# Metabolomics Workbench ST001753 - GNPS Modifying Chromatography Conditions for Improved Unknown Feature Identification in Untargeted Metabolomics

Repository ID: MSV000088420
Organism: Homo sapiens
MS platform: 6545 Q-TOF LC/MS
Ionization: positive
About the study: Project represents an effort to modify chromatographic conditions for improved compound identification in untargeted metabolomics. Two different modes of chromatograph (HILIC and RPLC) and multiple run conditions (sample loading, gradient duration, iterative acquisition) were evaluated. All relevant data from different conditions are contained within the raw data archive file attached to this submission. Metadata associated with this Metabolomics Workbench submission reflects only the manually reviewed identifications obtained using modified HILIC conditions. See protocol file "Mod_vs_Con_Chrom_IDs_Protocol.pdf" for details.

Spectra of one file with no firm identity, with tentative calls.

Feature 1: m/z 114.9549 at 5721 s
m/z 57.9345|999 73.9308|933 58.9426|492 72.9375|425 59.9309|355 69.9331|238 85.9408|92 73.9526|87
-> Likely inorganic or metal-containing ion. (p = 0.80)

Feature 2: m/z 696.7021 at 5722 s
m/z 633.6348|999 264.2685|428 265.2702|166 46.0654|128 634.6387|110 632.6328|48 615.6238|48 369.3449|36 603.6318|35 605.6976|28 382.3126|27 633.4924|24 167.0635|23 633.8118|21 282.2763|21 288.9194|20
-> Candidate ion formulas, none certain: C48H90NO+ 0.81. If C48H90NO+: peaks explained: 633.6348 C46H81+, 264.2685 C18H34N+.

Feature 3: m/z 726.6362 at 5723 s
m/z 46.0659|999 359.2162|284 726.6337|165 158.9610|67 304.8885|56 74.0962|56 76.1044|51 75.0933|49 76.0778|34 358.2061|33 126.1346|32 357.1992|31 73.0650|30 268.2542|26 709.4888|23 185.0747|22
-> Fragments with one fitting formula: 74.0962 C4H12N+, 46.0659 C2H8N+.

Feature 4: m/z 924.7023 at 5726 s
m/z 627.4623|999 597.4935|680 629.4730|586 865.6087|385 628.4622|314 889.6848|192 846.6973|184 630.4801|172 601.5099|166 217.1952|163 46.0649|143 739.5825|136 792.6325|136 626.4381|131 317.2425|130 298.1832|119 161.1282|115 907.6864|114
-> Fragments with one fitting formula: 46.0649 C2H8N+.

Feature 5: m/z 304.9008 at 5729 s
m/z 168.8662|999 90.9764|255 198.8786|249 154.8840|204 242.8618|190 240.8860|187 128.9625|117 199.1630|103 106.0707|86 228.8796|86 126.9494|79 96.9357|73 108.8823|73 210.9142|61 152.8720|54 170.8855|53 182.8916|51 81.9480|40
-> Likely inorganic or metal-containing ion. (p = 0.80)

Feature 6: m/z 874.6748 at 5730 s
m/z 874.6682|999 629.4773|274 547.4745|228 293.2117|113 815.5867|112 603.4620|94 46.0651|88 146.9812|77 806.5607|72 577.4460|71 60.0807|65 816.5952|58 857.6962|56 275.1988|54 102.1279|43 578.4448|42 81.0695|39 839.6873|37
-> Fragments with one fitting formula: 102.1279 C6H16N+, 81.0695 C6H9+, 60.0807 C3H10N+, 46.0651 C2H8N+.

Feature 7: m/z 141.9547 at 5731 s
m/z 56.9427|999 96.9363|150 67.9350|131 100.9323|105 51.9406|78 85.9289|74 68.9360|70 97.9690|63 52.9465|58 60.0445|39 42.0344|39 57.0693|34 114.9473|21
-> Likely inorganic or metal-containing ion. (p = 0.80)

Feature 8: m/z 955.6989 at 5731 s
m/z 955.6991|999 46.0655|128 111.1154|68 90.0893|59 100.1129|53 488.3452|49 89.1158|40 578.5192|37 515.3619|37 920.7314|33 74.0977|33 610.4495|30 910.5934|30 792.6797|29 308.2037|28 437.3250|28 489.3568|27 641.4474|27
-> Fragments with one fitting formula: 100.1129 C6H14N+, 46.0655 C2H8N+.
